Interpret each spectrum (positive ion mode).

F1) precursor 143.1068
  55.0548 / 936 <C4H7+ (loss of C4H8O2)>
  69.0703 / 999 <C5H9+ (loss of C3H6O2)>
  71.0496 / 275 <C4H7O+ (loss of C4H8O)>
  71.0860 / 443 <C5H11+ (loss of C3H4O2)>
  73.0288 / 334 <C3H5O2+ (loss of C5H10)>
  79.0545 / 223 <C6H7+ (loss of C2H8O2)>
  81.0700 / 206 <C6H9+ (loss of C2H6O2)>
  83.0495 / 220 <C5H7O+ (loss of C3H8O)>
  83.0857 / 904 <C6H11+ (loss of C2H4O2)>
  97.0649 / 475 <C6H9O+ (loss of C2H6O)>
  97.1013 / 732 <C7H13+ (loss of CH2O2)>
  114.0915 / 319
  125.0961 / 260 <C8H13O+ (loss of H2O)>
  143.1068 / 195 <C8H15O2+ precursor>
Likely formula C8H14O2 ([M+H]+, ion C8H15O2+). Confidence 0.80. Elutes at 28 s.
Ranked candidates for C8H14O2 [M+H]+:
  CCCC1CCCC(=O)O1 (0.10)
  other (0.90)

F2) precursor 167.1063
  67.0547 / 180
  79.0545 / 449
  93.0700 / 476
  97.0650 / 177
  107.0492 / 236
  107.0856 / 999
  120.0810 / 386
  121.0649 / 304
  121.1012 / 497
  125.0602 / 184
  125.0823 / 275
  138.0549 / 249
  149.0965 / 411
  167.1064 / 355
Mass differences fit H2O to 149.0965, CH2O2 to 121.1012, C2H6O to 121.0649, C2H4O2 to 107.0856. Low-mass fragments fit 149.0965 C10H13O+, 125.0602 C7H9O2+, 121.1012 C9H13+, 120.0810 C8H10N+, 107.0856 C8H11+, 93.0700 C7H9+, 79.0545 C6H7+, 67.0547 C5H7+. Elutes at 29 s.

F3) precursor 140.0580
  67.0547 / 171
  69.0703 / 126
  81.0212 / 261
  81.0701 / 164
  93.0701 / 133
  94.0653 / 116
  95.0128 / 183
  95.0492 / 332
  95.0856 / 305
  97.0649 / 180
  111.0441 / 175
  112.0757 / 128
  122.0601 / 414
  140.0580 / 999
Low-mass fragments fit 95.0128 C5H3O2+, 94.0653 C6H8N+, 67.0547 C5H7+. Elutes at 29 s.

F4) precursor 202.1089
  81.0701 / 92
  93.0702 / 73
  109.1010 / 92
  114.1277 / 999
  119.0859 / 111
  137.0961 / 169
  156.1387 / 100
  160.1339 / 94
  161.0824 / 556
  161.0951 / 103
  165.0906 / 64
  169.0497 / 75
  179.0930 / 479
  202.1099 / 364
The ion is C10H12N5+. This scan alone may not settle the call. Some main peaks are unassigned, so the spectrum may be mixed. Elutes at 31 s.

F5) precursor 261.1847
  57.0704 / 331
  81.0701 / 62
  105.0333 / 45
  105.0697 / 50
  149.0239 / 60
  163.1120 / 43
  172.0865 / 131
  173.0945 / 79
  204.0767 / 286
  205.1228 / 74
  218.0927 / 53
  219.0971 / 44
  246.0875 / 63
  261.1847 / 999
The ion is C17H25O2+. This scan alone may not settle the call. Elutes at 31 s.

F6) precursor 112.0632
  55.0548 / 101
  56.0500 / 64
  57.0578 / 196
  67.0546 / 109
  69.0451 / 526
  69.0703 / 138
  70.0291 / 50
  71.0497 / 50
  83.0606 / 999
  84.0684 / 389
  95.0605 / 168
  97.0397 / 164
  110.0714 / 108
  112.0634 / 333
Mass differences fit CO to 84.0684. Low-mass fragments fit 97.0397 C4H5N2O+, 95.0605 C5H7N2+, 83.0606 C4H7N2+, 71.0497 C4H7O+, 70.0291 C3H4NO+, 69.0451 C3H5N2+, 67.0546 C5H7+, 56.0500 C3H6N+, 55.0548 C4H7+. Elutes at 31 s.

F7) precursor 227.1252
  70.0655 / 530 <C4H8N+>
  72.9375 / 42
  84.0446 / 782 <C4H6NO+>
  90.9479 / 37
  113.9638 / 175
  114.0664 / 99 <C4H8N3O+>
  116.0707 / 999 <C5H10NO2+>
  131.9744 / 80
  151.0393 / 54
  163.0870 / 30
  167.0701 / 45
  181.0974 / 116
  209.0931 / 54
Tentative composition C8H15N6O2+. This spectrum alone may not be enough to confirm it. Confidence 0.77. Elutes at 32 s.
Ranked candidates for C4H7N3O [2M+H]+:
  Creatinine, CN1CC(=O)NC1=N (0.25)
  other (0.75)

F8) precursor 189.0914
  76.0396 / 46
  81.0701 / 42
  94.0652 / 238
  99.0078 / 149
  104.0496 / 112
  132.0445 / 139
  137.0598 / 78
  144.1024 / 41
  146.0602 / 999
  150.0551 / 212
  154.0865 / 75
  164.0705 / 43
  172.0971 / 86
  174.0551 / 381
Low-mass fragments fit 94.0652 C6H8N+. Elutes at 32 s.

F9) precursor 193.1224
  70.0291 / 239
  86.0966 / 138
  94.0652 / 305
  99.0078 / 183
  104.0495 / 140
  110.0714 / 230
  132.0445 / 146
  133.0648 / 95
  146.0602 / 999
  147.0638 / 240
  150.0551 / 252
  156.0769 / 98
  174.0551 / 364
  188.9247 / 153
Low-mass fragments fit 86.0966 C5H12N+. Elutes at 32 s.

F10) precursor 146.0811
  55.0548 / 50 <C4H7+ (loss of C2H5NO3)>
  71.0495 / 412 <C4H7O+ (loss of C2H5NO2)>
  72.0811 / 72 <C4H10N+ (loss of C2H2O3)>
  76.0396 / 999 <C2H6NO2+ (loss of C4H6O)>
  81.0701 / 74
  85.0650 / 77 <C5H9O+ (loss of CH3NO2)>
  100.1122 / 52
  118.0652 / 36
  122.0192 / 46
  127.0949 / 72
[M+H]+ of C6H11NO3; best candidate, uncertain: N-Isobutyrylglycine, CC(C)C(=O)NCC(=O)O. Confidence 0.65. Elutes at 34 s.
Ranked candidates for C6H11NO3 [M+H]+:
  N-Isobutyrylglycine, CC(C)C(=O)NCC(=O)O (0.65)
  N-butyrylglycine, CCCC(=O)NCC(=O)O (0.11)
  other (0.24)

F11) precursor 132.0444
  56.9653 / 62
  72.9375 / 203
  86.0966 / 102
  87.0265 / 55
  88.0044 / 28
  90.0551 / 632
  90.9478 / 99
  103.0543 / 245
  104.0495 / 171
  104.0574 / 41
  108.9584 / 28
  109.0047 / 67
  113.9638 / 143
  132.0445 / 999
The ion is C8H6NO+. This ion alone may not settle the call. Elutes at 34 s.

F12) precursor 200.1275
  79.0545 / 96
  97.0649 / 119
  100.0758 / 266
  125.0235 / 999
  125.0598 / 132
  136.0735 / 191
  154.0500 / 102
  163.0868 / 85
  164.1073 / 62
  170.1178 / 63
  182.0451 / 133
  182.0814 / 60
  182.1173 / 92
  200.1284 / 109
Tentative composition C10H18NO3+. Some main peaks are unassigned, so the spectrum may be mixed. Elutes at 34 s.

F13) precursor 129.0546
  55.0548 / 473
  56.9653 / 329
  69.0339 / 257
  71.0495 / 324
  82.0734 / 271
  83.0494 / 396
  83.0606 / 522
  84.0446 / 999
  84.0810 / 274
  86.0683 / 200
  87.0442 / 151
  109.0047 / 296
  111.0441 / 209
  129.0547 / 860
Mass differences fit H2O to 111.0441, CH2O2 to 83.0494, C2H4O2 to 69.0339, C2H2O3 to 55.0548. Low-mass fragments fit 87.0442 C4H7O2+, 84.0446 C4H6NO+, 83.0606 C4H7N2+, 83.0494 C5H7O+, 71.0495 C4H7O+, 69.0339 C4H5O+, 55.0548 C4H7+. Elutes at 35 s.

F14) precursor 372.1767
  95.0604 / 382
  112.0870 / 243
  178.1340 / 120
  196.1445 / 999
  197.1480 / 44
Mass differences fit C6H8O6 to 196.1445. Formula candidates: C16H26N3O7+ 0.51. If C16H26N3O7+: peaks explained: 196.1445 C10H18N3O+, 178.1340 C10H16N3+, 112.0870 C5H10N3+, 95.0604 C5H7N2+. Elutes at 35 s.

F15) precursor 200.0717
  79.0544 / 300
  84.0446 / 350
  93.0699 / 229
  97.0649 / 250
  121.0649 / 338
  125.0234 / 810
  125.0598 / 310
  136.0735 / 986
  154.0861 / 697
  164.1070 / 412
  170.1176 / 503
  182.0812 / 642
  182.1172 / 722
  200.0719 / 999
Tentative composition C7H15NNaO2S+. This ion alone may not settle the call. Elutes at 38 s.

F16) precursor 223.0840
  81.0701 / 100 <C6H9+>
  84.0810 / 34
  95.0856 / 103
  114.0915 / 32
  120.0809 / 999 <C8H10N+>
  121.0285 / 33
  123.0805 / 192 <C8H11O+>
  131.0493 / 31
  132.0444 / 36
  141.0911 / 108
  176.1068 / 90
  205.0886 / 53
  223.0842 / 48 <C12H12N2NaO+ precursor>
Tentative composition C12H12N2NaO+. This ion alone may not settle the call. Confidence 0.71. Elutes at 39 s.

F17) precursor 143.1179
  56.9653 / 67
  79.0181 / 204
  84.9599 / 470
  88.0233 / 143
  95.0129 / 87
  97.0649 / 67 <C6H9O+ (loss of CH6N2)>
  98.0602 / 141 <C5H8NO+ (loss of C2H7N)>
  100.0758 / 128 <C5H10NO+ (loss of C2H5N)>
  102.9704 / 131
  120.0238 / 54
  120.9810 / 73
  125.0235 / 55
  126.0914 / 999 <C7H12NO+ (loss of NH3)>
  143.1179 / 120 <C7H15N2O+ precursor>
Likely formula C7H14N2O ([M+H]+, ion C7H15N2O+). Confidence 0.70. Elutes at 40 s.

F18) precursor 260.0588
  76.0760 / 631 <C3H10NO+>
  86.0966 / 86
  98.0601 / 52 <C5H8NO+>
  121.0649 / 999 <C8H9O+>
  122.0681 / 33
  130.0500 / 42 <C5H8NO3+>
  132.1019 / 49
  138.0914 / 199 <C8H12NO+>
  171.0111 / 68 <C7H7O3S+ (loss of C3H7NO2)>
  180.1020 / 382 <C10H14NO2+ (loss of SO3)>
  201.0217 / 174 <C8H9O4S+ (loss of C2H5NO)>
  214.1083 / 39
  218.0484 / 158 <C8H12NO4S+ (loss of C2H2O)>
  260.0584 / 329 <C10H14NO5S+ precursor>
[M+H]+ of C10H13NO5S; best candidate, uncertain: [4-(2-acetamidoethyl)phenyl] hydrogen sulfate, CC(=O)NCCc1ccc(OS(=O)(=O)O)cc1. Confidence 0.69. Elutes at 40 s.
Ranked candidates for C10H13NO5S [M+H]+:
  [4-(2-acetamidoethyl)phenyl] hydrogen sulfate, CC(=O)NCCc1ccc(OS(=O)(=O)O)cc1 (0.69)
  other (0.31)

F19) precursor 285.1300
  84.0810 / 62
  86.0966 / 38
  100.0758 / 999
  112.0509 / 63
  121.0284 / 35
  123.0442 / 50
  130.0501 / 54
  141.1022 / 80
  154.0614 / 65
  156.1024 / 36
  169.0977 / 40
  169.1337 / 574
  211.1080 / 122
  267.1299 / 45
Low-mass fragments fit 84.0810 C5H10N+. Elutes at 40 s.

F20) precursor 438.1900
  70.0655 / 313 <C4H8N+>
  126.0552 / 247 <C6H8NO2+>
  130.0652 / 258 <C9H8N+>
  136.0760 / 278 <C8H10NO+>
  144.0810 / 476 <C10H10N+>
  156.0810 / 938 <C11H10N+>
  168.0811 / 238 <C12H10N+>
  183.0918 / 740 <C12H11N2+>
  258.1128 / 221 <C15H16NO3+>
  259.1083 / 246 <C14H15N2O3+>
  261.1234 / 824 <C14H17N2O3+>
  262.1274 / 254
  276.1227 / 229 <C15H18NO4+>
  300.1338 / 999 <C16H18N3O3+>
Tentative composition C20H28N3O8+. This scan alone may not settle the call. Confidence 0.73. Elutes at 42 s.

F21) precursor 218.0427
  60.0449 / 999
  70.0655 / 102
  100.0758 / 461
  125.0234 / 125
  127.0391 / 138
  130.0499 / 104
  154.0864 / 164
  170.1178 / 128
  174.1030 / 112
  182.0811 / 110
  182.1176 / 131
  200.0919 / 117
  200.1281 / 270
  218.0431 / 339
Tentative composition C9H9NNaO4+. This ion alone may not settle the call. Elutes at 42 s.

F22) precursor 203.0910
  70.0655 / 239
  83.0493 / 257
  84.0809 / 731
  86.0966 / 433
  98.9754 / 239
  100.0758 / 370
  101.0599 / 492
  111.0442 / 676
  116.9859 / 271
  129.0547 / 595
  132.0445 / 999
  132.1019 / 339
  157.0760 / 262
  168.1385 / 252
Low-mass fragments fit 157.0760 C10H9N2+, 84.0809 C5H10N+, 70.0655 C4H8N+. Elutes at 44 s.

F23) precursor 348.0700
  86.0966 / 161
  172.0371 / 999 <C8H7NNaO2+>
  173.0408 / 48
  199.0212 / 35
  201.1234 / 223
  348.0696 / 309 <C14H15NNaO8+ precursor>
Likely formula C14H15NO8 ([M+Na]+, ion C14H15NNaO8+). Confidence 0.86. Elutes at 44 s.
Ranked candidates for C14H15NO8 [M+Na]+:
  Dihyroxy-1H-indole glucuronide I, O=C(O)C1OC(Oc2cc3[nH]ccc3cc2O)C(O)C(O)C1O (0.08)
  O=C1Nc2ccccc2C1OC1OC(C(=O)O)C(O)C(O)C1O (in silico) (0.05)
  other (0.87)

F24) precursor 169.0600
  81.0702 / 48 <C6H9+ (loss of CN2O3)>
  94.0289 / 999 <C5H4NO+ (loss of C2H5NO2)>
  95.0129 / 328 <C5H3O2+ (loss of C2H6N2O)>
  95.0857 / 38
  96.0683 / 31
  100.0758 / 129
  109.0650 / 32
  109.0761 / 48
  111.0442 / 50 <C6H7O2+ (loss of CH2N2O)>
  123.0554 / 61 <C6H7N2O+ (loss of CH2O2)>
  123.0806 / 43
  123.1169 / 33
  124.0395 / 168 <C6H6NO2+ (loss of CH3NO)>
  141.0546 / 42
Likely formula C7H8N2O3 ([M+H]+, ion C7H9N2O3+). Confidence 0.87. Elutes at 44 s.

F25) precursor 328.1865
  95.0605 / 241 <C5H7N2+>
  112.0871 / 156 <C5H10N3+>
  132.0445 / 32
  151.0369 / 55
  178.1341 / 99 <C10H16N3+>
  196.1447 / 999 <C10H18N3O+>
  197.1482 / 47
  328.1866 / 116 <C15H26N3O5+ precursor>
Likely formula C15H25N3O5 ([M+H]+, ion C15H26N3O5+). Confidence 0.83. Elutes at 45 s.

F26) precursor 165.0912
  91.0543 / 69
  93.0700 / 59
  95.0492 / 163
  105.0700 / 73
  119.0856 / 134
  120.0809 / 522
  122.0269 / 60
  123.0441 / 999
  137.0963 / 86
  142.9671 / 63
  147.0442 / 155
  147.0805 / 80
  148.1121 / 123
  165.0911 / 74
Mass differences fit C3H6 to 123.0441, CH2O2 to 119.0856. Low-mass fragments fit 120.0809 C8H10N+, 119.0856 C9H11+, 105.0700 C8H9+, 93.0700 C7H9+, 91.0543 C7H7+. Elutes at 46 s.

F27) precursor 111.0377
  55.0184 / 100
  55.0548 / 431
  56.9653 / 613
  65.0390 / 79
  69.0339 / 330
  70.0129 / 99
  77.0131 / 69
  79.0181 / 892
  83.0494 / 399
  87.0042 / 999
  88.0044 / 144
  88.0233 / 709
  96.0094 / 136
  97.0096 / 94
No confident match or formula. Elutes at 46 s.

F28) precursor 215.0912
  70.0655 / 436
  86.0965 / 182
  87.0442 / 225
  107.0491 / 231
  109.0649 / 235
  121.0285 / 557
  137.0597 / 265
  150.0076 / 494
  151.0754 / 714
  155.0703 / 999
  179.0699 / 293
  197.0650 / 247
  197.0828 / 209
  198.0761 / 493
Mass differences fit 2 H2O to 179.0699, C2H4O2 to 155.0703, CH2O2 + H2O to 151.0754. Low-mass fragments fit 87.0442 C4H7O2+, 70.0655 C4H8N+. Elutes at 46 s.

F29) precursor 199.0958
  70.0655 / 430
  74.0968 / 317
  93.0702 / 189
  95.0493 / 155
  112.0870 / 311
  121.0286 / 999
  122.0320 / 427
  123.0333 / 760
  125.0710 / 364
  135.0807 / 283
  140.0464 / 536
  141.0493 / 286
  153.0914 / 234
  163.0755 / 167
Mass differences fit 2 H2O to 163.0755, CH2O2 to 153.0914, CH2O2 + H2O to 135.0807. Low-mass fragments fit 93.0702 C7H9+, 70.0655 C4H8N+. Elutes at 48 s.

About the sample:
Species: Homo sapiens
Instrument: Q Exactive
Study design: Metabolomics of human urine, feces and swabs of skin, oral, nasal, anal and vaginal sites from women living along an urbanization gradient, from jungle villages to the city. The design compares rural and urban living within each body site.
Extract: methanol
Clinical group: healthy
Material: urine
Method: C18 positive ESI, Q Exactive
Project: Amerindians UrbanizationGradient
Repository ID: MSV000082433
